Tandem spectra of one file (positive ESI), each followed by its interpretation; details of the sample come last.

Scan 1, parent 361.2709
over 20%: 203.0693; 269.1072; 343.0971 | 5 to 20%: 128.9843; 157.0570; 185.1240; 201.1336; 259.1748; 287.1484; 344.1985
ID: The ion is C23H37O3+. A better scan would help confirm this. Much of the strong signal is not assigned to this ion. RT = 696 s

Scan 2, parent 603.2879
over 20%: 155.0093 [C3H8O5P+]; 269.2245 [C20H29+]; 287.2349 [C20H31O+]; 361.2720 [C23H37O3+]; 441.2355 [C23H38O6P+] | 5 to 20%: 95.0849 [C7H11+]; 109.1003 [C8H13+]; 189.1622 [C14H21+]; 203.1776 [C15H23+]; 317.0613 [C9H18O10P+]
ID: A weak lead: LPI 20:4, C29H49O12P, [M+H-H2O]+. Estimated probability 0.56. RT = 700 s

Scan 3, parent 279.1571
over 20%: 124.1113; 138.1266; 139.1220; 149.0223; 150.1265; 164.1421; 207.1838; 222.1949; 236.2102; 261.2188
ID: Best ion formula, uncertain: C16H23O4+. RT = 704 s

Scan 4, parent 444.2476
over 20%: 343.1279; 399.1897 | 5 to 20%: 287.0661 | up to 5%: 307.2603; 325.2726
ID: Formula candidates: C22H39NO6P+ (63% of fragment height). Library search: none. RT = 711 s

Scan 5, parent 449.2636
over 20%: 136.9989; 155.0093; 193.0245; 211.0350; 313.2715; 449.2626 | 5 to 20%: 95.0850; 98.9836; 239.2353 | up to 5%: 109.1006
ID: Fragments with one fitting formula: 109.1006 C8H13+, 95.0850 C7H11+. No confident formula. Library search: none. RT = 716 s

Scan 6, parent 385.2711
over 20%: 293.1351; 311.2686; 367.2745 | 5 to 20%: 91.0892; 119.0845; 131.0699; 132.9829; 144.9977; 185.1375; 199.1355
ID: The ion is C25H37O3+. A better scan would help confirm this. Much of the strong signal is not assigned to this ion. RT = 720 s

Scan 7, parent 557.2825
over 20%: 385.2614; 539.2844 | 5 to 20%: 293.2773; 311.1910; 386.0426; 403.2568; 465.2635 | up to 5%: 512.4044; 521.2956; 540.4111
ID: Best ion formula, uncertain: C28H46O9P+. A better scan would help confirm this. RT = 721 s

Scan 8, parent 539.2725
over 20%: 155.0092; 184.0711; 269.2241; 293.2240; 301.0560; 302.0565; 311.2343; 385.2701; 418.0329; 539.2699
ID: No confident formula. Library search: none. RT = 729 s

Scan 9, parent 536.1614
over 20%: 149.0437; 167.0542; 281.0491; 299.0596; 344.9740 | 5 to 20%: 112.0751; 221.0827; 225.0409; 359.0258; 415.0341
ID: Fragments with one fitting formula: 149.0437 C5H9O5+, 112.0751 C6H10NO+. No confident formula. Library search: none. RT = 730 s

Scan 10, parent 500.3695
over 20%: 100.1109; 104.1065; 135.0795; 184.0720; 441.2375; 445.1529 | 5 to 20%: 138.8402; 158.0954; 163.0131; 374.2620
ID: Fragments with one fitting formula: 158.0954 C11H12N+, 135.0795 C9H11O+, 104.1065 C5H14NO+, 100.1109 C6H14N+. No confident formula. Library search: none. RT = 736 s

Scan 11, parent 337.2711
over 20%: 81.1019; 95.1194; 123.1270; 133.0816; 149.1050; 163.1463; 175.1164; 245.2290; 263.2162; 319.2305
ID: The ion is C21H37O3+. A better scan would help confirm this. Much of the strong signal is not assigned to this ion. RT = 749 s

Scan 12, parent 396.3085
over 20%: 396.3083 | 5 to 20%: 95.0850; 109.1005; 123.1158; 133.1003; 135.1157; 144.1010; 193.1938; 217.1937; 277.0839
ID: Fragments with one fitting formula: 144.1010 C7H14NO2+, 135.1157 C10H15+, 133.1003 C10H13+, 123.1158 C9H15+, 109.1005 C8H13+, 95.0850 C7H11+. No confident formula. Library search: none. RT = 755 s

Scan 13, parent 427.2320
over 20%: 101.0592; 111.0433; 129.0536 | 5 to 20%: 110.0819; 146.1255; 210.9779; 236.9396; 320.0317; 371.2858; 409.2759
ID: Fragments with one fitting formula: 129.0536 C6H9O3+, 111.0433 C6H7O2+, 101.0592 C5H9O2+. Formula candidates: C22H36ClN2O4+ (56% of fragment height). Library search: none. RT = 763 s

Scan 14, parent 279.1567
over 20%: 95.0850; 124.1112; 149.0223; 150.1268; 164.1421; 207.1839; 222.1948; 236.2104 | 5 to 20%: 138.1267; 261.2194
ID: Best ion formula, uncertain: C16H23O4+. RT = 769 s

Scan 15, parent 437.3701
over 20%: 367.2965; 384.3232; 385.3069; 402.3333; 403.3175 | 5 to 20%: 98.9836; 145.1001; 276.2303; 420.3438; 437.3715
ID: Neutral losses: NH3 to 420.3438, H2O + NH3 to 402.3333. Formula candidates: C26H49N2O3+ (58% of fragment height). Top candidate: [M+H]+ of C26H48N2O3. If C26H49N2O3+: main product ions: 420.3438 C26H46NO3+, 402.3333 C26H44NO2+, 384.3232 C26H42NO+, 276.2303 C18H30NO+, 145.1001 C11H13+. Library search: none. RT = 779 s

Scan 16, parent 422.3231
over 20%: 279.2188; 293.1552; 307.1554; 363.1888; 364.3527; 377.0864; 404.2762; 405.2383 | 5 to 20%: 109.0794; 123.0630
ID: The ion is C25H44NO4+. A better scan would help confirm this. Much of the strong signal is not assigned to this ion. RT = 783 s

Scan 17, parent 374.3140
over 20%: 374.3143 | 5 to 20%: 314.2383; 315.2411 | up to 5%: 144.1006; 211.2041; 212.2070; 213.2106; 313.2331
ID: Neutral losses: C3H9N to 315.2411. Fragments with one fitting formula: 144.1006 C7H14NO2+. No confident formula. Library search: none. RT = 792 s

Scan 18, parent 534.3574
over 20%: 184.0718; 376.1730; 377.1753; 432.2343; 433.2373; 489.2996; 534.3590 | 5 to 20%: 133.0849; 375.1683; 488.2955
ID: Fragments with one fitting formula: 133.0849 C6H13O3+. No confident formula. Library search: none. RT = 794 s

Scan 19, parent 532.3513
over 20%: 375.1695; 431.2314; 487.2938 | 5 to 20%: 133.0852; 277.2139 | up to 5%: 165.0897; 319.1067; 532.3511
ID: Neutral losses: C2H7N to 487.2938. Formula candidates: C31H51NO4P+ (97% of fragment height). Top candidate: [M+H]+ of C31H50NO4P. If C31H51NO4P+: fragment formulas: 487.2938 C29H44O4P+, 431.2314 C25H36O4P+, 375.1695 C21H28O4P+, 319.1067 C17H20O4P+. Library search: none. RT = 804 s

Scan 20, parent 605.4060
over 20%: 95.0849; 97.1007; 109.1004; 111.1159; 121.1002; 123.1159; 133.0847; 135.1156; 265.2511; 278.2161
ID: Fragments with one fitting formula: 135.1156 C10H15+, 133.0847 C6H13O3+, 123.1159 C9H15+, 121.1002 C9H13+, 111.1159 C8H15+, 109.1004 C8H13+, 97.1007 C7H13+, 95.0849 C7H11+. No confident formula. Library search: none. RT = 808 s

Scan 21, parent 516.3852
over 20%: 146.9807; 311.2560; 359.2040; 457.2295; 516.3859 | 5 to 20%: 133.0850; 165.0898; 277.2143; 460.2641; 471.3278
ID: Neutral losses: C2H7N to 471.3278. Fragments with one fitting formula: 133.0850 C6H13O3+. No confident formula. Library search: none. RT = 811 s

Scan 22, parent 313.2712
over 20%: 313.2714 [C19H37O3+ (precursor)] | 5 to 20%: 95.0850 [C7H11+]; 109.1005 [C8H13+]; 257.2458 [C16H33O2+ (C3H4O lost)] | up to 5%: 97.1007 [C7H13+]; 123.1159 [C9H15+]; 137.1314 [C10H17+]; 230.1375; 239.2347 [C16H31O+ (C3H6O2 lost)]; 271.1645
ID: Probably MG 16:0, C19H38O4, as [M+H-H2O]+. Estimated probability 0.72. RT = 814 s

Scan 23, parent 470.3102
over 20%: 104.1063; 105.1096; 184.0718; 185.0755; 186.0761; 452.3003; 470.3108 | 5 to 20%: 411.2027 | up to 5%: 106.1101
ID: Neutral losses: H2O to 452.3003. Fragments with one fitting formula: 104.1063 C5H14NO+. No confident formula. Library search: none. RT = 816 s

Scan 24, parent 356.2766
over 20%: 121.0639 [C8H9O+]; 165.0897 [C10H13O2+]; 227.1258 [C12H19O4+] | 5 to 20%: 103.0746 [C5H11O2+]; 133.0850; 184.0714; 286.0071; 314.9514 | up to 5%: 104.0777; 209.1152
ID: [M+NH4]+ of C20H34O4; best candidate, uncertain: CC(C)(C)CC(C)(C)c1ccc(OCCOCCOCCO)cc1. Likely class: Benzene and substituted derivatives. Estimated probability 0.63. RT = 858 s.
Structure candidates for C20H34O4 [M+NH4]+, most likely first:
- CC(C)(C)CC(C)(C)c1ccc(OCCOCCOCCO)cc1: 63%
- CCCCCC(C)(C)c1ccc(OCCOCCOCCO)cc1: 6%
- none of these: 31%

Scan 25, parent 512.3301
over 20%: 104.1063 [C5H14NO+]; 184.0718 [C5H15NO4P+]; 512.3307 [C24H51NO8P+ (precursor)] | 5 to 20%: 494.3201 [C24H49NO7P+ (H2O lost)]
ID: A weak lead: LPC 16:0;O, C24H50NO8P, [M+H]+. Estimated probability 0.97. RT = 877 s

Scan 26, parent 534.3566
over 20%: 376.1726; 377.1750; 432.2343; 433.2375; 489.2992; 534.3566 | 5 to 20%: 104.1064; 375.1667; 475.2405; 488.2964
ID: Neutral losses: C2H7N to 489.2992. Fragments with one fitting formula: 104.1064 C5H14NO+. Formula candidates: C31H52NO4S+ (53% of fragment height). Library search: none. RT = 894 s

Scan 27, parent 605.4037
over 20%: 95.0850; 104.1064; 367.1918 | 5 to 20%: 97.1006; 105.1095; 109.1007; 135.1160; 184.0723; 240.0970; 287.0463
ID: Fragments with one fitting formula: 135.1160 C10H15+, 109.1007 C8H13+, 104.1064 C5H14NO+, 97.1006 C7H13+, 95.0850 C7H11+. No confident formula. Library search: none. RT = 901 s

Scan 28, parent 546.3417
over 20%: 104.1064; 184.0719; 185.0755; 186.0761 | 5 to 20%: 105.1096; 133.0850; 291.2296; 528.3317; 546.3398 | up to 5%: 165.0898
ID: Fragments with one fitting formula: 133.0850 C6H13O3+, 104.1064 C5H14NO+. No confident formula. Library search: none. RT = 943 s

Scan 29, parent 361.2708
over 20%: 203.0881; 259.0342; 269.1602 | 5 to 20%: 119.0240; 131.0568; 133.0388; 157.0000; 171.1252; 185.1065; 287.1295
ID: The ion is C23H37O3+. A better scan would help confirm this. Much of the strong signal is not assigned to this ion. RT = 945 s

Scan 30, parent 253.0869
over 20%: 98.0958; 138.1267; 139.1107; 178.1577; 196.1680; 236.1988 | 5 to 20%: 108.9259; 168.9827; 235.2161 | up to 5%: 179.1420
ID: Fragments with one fitting formula: 139.1107 C9H15O+. No confident formula. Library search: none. RT = 945 s

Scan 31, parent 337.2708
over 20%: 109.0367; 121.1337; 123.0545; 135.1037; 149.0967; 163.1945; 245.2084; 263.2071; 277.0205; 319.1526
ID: Best ion formula, uncertain: C21H37O3+. Much of the strong signal is not assigned to this ion. RT = 947 s

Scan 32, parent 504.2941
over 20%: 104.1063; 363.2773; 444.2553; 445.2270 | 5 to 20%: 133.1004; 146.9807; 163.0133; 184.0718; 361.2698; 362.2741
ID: Neutral losses: C2H8NO4P to 363.2773. Fragments with one fitting formula: 133.1004 C10H13+, 104.1063 C5H14NO+. No confident formula. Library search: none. RT = 951 s

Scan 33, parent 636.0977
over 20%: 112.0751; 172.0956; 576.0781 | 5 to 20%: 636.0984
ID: Neutral losses: C2H4O2 to 576.0781. Formula candidates: C23H26NO20+ (100% of fragment height). If C23H26NO20+: assigned ions: 576.0781 C21H22NO18+, 172.0956 C8H14NO3+, 112.0751 C6H10NO+. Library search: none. RT = 962 s

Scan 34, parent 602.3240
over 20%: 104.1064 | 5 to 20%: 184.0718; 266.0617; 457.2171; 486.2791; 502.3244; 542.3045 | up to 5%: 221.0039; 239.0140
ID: Formula candidates: C31H49NNaO9+ (100% of fragment height). Top candidate: [M+Na]+ of C31H49NO9. If C31H49NNaO9+: main product ions: 542.3045 C29H45NNaO7+, 486.2791 C26H41NNaO6+, 457.2171 C24H34NaO7+, 266.0617 C10H13NNaO6+, 221.0039 C8H6NaO6+, 184.0718 C10H11NNaO+, 104.1064 C5H14NO+. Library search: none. RT = 964 s

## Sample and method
Species: Mus musculus
This injection: material: lung; method: LC-MS/MS lipidomics, HSS T3 column, Velos Orbitrap, positive mode; strain: C57BL/6J
Title: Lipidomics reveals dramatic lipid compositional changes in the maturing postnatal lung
